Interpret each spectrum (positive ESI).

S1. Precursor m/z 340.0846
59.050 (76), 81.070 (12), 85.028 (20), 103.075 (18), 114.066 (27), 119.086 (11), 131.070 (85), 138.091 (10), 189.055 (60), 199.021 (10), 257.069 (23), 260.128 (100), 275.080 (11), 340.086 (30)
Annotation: Ion C15H18NO6S+, likely [M+H]+ of C15H17NO6S; structure open. Likely class: Organic sulfuric acids and derivatives. (p = 0.87). Elutes at 3.5 min.
Peak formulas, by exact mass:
- 59.050 C3H7O+
- 81.070 C6H9+
- 85.028 C4H5O2+
- 103.075 C5H11O2+
- 119.086 C9H11+
- 131.070 C6H11O3+
- 138.091 C8H12NO+
- 189.055 C11H9O3+
- 199.021 C12H7OS+
- 257.069 C14H11NO4+•
- 260.128 C15H18NO3+ loss of SO3
- 340.086 C15H18NO6S+ (precursor)
Candidates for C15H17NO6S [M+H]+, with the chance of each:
- O=C(C=CC=Cc1ccc(OS(=O)(=O)O)c(O)c1)N1CCCC1 (in silico): 0.05
- O=C(C=CC=Cc1ccc(O)c(OS(=O)(=O)O)c1)N1CCCC1 (in silico): 0.05
- other: 0.90

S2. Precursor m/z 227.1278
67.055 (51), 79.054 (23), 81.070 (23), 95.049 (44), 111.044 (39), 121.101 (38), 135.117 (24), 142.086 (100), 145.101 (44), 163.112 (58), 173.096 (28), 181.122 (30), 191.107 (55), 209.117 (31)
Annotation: Ion C12H19O4+, likely [M+H]+ of C12H18O4; structure open. (p = 0.93). Elutes at 3.5 min.
Peak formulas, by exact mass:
- 67.055 C5H7+
- 79.054 C6H7+
- 81.070 C6H9+
- 95.049 C6H7O+
- 111.044 C6H7O2+
- 121.101 C9H13+
- 135.117 C10H15+ loss of C2H4O4
- 145.101 C11H13+ loss of CH6O4
- 163.112 C11H15O+ loss of CH2O2 + H2O
- 173.096 C12H13O+ loss of 3 H2O
- 181.122 C11H17O2+ loss of CH2O2
- 191.107 C12H15O2+ loss of 2 H2O
- 209.117 C12H17O3+ loss of H2O
Candidates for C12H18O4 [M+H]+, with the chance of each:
- Dendrodolide N, CC1CCCC(=O)CC=CC(O)CC(=O)O1: 0.08
- Stagonolide, CCCC1OC(=O)CCCC=CC(=O)C1O: 0.06
- CC1CCCC(=O)CCC(O)C=CC(=O)O1 (in silico): 0.04
- other: 0.82

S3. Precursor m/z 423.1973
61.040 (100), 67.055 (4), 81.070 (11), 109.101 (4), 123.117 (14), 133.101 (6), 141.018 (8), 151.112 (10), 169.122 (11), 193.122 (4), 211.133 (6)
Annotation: Tentative formulas, best first: C17H31N2O10+ 0.77. If right, neutral C17H30N2O10, [M+H]+. Assuming C17H31N2O10+: fragment formulas: 211.133 C12H19O3+, 193.122 C12H17O2+, 169.122 C10H17O2+, 151.112 C10H15O+, 141.018 C6H5O4+, 133.101 C10H13+, 123.117 C9H15+, 81.070 C6H9+, 67.055 C5H7+. Elutes at 3.5 min.

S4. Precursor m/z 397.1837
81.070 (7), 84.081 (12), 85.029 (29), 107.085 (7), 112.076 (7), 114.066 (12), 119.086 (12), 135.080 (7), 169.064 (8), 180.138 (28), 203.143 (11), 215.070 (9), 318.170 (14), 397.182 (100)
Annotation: Low-mass fragments fit 119.086 C9H11+, 107.085 C8H11+, 85.029 C4H5O2+, 84.081 C5H10N+, 81.070 C6H9+. Elutes at 3.5 min.

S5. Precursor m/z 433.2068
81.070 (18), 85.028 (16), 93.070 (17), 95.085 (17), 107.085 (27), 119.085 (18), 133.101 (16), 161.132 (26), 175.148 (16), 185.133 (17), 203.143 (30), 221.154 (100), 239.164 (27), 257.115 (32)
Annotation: Ion C20H33O10+, likely [M+H]+ of C20H32O10; structure open. (p = 0.82). Elutes at 3.5 min.
Peak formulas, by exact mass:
- 81.070 C6H9+
- 85.028 C4H5O2+
- 93.070 C7H9+
- 95.085 C7H11+
- 107.085 C8H11+
- 119.085 C9H11+
- 133.101 C10H13+
- 161.132 C12H17+
- 175.148 C13H19+
- 185.133 C14H17+
- 203.143 C14H19O+
- 221.154 C14H21O2+
- 239.164 C14H23O3+

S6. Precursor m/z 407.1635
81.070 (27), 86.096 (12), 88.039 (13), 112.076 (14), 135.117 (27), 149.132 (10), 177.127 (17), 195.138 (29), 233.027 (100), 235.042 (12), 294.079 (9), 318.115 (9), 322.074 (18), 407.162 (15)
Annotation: Ion C20H27N2O5S+, likely [M+H]+ of C20H26N2O5S; structure open. Likely class: Carboxylic acids and derivatives. A better scan would help confirm this. (p = 0.87). Elutes at 3.5 min.
Peak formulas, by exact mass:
- 81.070 C6H9+
- 86.096 C5H12N+
- 88.039 C3H6NO2+
- 112.076 C6H10NO+
- 135.117 C10H15+
- 149.132 C11H17+
- 177.127 C12H17O+
- 195.138 C12H19O2+
- 233.027 C12H9O3S+
- 235.042 C12H11O3S+
- 294.079 C14H16NO4S+
- 318.115 C17H20NO3S+ loss of C3H7NO2
- 322.074 C15H16NO5S+ loss of C5H11N
- 407.162 C20H27N2O5S+ (precursor)

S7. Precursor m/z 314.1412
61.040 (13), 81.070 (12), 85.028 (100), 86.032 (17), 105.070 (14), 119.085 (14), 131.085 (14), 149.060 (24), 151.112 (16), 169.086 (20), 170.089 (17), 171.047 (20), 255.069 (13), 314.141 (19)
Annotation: Tentative composition C15H24NO4S+. A better scan would help confirm this. (p = 0.74). Elutes at 3.5 min.
Peak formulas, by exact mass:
- 81.070 C6H9+
- 85.028 C4H5O2+
- 105.070 C8H9+
- 119.085 C9H11+
- 131.085 C10H11+
- 149.060 C9H9O2+
- 151.112 C10H15O+
- 169.086 C9H13O3+
- 171.047 C8H11O2S+
- 255.069 C12H15O4S+ loss of C3H9N
- 314.141 C15H24NO4S+ (precursor)

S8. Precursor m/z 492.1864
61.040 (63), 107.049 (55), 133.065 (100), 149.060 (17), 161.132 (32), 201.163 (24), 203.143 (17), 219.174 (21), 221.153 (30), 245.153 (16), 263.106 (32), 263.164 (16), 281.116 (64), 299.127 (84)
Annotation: [M+NH4]+ of C24H26O10; a weak lead is Enterolactone 3''-glucuronide, O=C1OCC(Cc2cccc(OC3OC(C(=O)O)C(O)C(O)C3O)c2)C1Cc1cccc(O)c1 or something close to it. Likely class: Lignan glycosides. (p = 0.50). Elutes at 3.5 min.
Peak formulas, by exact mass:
- 107.049 C7H7O+
- 133.065 C9H9O+
- 149.060 C9H9O2+
- 161.132 C12H17+
- 201.163 C15H21+
- 203.143 C14H19O+
- 219.174 C15H23O+
- 221.153 C14H21O2+
- 245.153 C16H21O2+
- 263.106 C18H15O2+
- 263.164 C16H23O3+
- 281.116 C18H17O3+
- 299.127 C18H19O4+
Candidates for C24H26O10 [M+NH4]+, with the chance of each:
- Enterolactone 3''-glucuronide, O=C1OCC(Cc2cccc(OC3OC(C(=O)O)C(O)C(O)C3O)c2)C1Cc1cccc(O)c1: 0.07
- Enterolactone 3'-glucuronide, O=C1OCC(Cc2cccc(O)c2)C1Cc1cccc(OC2OC(C(=O)O)C(O)C(O)C2O)c1: 0.07
- other: 0.86

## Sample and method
Species: Homo sapiens
Instrument: Q Exactive
Material: urine
Method: C18 RP-UHPLC, positive mode, Q Exactive
Project: IIN - Seed Urine Data
Accession: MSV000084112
